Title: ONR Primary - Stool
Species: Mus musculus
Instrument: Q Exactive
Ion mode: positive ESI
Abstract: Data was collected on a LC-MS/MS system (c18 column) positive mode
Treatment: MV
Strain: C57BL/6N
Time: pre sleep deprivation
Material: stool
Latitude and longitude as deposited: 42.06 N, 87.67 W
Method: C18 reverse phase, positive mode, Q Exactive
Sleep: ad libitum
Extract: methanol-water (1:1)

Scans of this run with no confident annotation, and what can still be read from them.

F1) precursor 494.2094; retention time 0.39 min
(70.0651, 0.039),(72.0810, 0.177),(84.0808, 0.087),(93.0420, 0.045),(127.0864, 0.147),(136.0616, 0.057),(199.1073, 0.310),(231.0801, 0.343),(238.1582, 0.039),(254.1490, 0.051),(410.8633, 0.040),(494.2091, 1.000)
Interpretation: Ranked ion formulas (unconfirmed): C27H32N3O4S+ (score 0.46, explains 88%). Low-mass fragments fit 136.0616 C5H6N5+, 127.0864 C6H11N2O+, 84.0808 C5H10N+, 72.0810 C4H10N+, 70.0651 C4H8N+. Possible markers: 136.0616 (protonated adenine), 84.0808 (lysine or pipecolate immonium).

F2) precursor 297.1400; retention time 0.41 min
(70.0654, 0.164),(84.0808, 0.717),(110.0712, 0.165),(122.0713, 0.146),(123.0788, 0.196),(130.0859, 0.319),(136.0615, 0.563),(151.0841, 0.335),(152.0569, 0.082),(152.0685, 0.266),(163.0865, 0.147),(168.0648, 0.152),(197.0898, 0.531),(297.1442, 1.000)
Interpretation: Low-mass fragments fit 136.0615 C5H6N5+, 130.0859 C6H12NO2+, 84.0808 C5H10N+, 70.0654 C4H8N+. Possible markers: 136.0615 (protonated adenine), 84.0808 (lysine or pipecolate immonium), 70.0654 (proline immonium).

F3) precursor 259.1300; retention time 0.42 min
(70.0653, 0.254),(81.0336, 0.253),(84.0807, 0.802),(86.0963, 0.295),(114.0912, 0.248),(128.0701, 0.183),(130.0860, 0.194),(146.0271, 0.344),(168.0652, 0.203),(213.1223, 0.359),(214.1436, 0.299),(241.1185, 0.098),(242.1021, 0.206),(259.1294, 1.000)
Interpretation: Low-mass fragments fit 168.0652 C8H10NO3+, 130.0860 C6H12NO2+, 114.0912 C6H12NO+, 86.0963 C5H12N+, 84.0807 C5H10N+, 81.0336 C5H5O+, 70.0653 C4H8N+. Possible markers: 86.0963 (leucine or isoleucine immonium), 84.0807 (lysine or pipecolate immonium), 70.0653 (proline immonium).

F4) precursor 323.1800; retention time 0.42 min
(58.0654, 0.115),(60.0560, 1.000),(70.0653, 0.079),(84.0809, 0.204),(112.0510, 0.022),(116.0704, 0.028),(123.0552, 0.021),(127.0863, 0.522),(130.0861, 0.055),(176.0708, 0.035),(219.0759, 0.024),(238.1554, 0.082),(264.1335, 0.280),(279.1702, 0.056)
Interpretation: Ion formula probably C14H23N6O3+.
Annotated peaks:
m/z 58.0654 C3H8N+
m/z 70.0653 C4H8N+
m/z 84.0809 C5H10N+
m/z 127.0863 C6H11N2O+
m/z 130.0861 C6H12NO2+
m/z 238.1554 C12H20N3O2+ (C2H3N3O lost)
m/z 264.1335 C13H18N3O3+ (CH5N3 lost)

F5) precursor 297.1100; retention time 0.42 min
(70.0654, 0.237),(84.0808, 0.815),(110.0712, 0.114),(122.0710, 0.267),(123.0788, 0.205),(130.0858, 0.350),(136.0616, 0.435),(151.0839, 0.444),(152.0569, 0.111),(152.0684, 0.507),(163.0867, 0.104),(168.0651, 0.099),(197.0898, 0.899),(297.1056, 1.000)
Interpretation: Low-mass fragments fit 136.0616 C5H6N5+, 122.0710 C6H8N3+, 110.0712 C5H8N3+, 84.0808 C5H10N+, 70.0654 C4H8N+. Possible markers: 136.0616 (protonated adenine), 84.0808 (lysine or pipecolate immonium), 70.0654 (proline immonium).

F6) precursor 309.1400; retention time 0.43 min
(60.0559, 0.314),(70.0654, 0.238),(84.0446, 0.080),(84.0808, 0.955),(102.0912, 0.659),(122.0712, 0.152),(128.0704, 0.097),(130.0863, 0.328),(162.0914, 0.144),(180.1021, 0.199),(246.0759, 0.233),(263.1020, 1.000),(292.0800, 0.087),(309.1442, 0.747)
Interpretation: Low-mass fragments fit 130.0863 C6H12NO2+, 128.0704 C6H10NO2+, 102.0912 C5H12NO+, 84.0808 C5H10N+, 84.0446 C4H6NO+, 70.0654 C4H8N+. Possible markers: 84.0808 (lysine or pipecolate immonium), 70.0654 (proline immonium).

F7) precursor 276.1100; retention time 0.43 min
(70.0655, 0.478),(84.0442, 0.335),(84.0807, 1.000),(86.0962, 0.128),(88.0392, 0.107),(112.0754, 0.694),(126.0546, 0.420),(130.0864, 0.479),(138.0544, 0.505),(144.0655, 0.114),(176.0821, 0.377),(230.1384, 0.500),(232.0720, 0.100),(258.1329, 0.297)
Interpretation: Low-mass fragments fit 144.0655 C6H10NO3+, 130.0864 C6H12NO2+, 126.0546 C6H8NO2+, 88.0392 C3H6NO2+, 86.0962 C5H12N+, 84.0807 C5H10N+, 84.0442 C4H6NO+, 70.0655 C4H8N+. Possible markers: 84.0807 (lysine or pipecolate immonium), 84.0442 (glutamate or glutamine fragment), 70.0655 (proline immonium).

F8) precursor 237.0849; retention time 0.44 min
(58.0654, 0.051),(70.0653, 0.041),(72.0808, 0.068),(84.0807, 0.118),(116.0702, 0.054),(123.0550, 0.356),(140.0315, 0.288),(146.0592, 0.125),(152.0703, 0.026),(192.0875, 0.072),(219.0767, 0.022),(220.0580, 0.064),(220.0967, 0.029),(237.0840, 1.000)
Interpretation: Ion formula probably C9H14N2NaO4+.
Annotated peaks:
m/z 58.0654 C3H8N+
m/z 70.0653 C4H8N+
m/z 72.0808 C4H10N+
m/z 84.0807 C5H10N+
m/z 116.0702 C5H10NO2+
m/z 123.0550 C6H7N2O+
m/z 140.0315 C4H7NNaO3+ (C5H7NO lost)
m/z 146.0592 C9H8NO+ (H6NNaO3 lost)
m/z 152.0703 C8H10NO2+ (CH4NNaO2 lost)
m/z 220.0580 C9H11NNaO4+ (NH3 lost)
m/z 237.0840 precursor
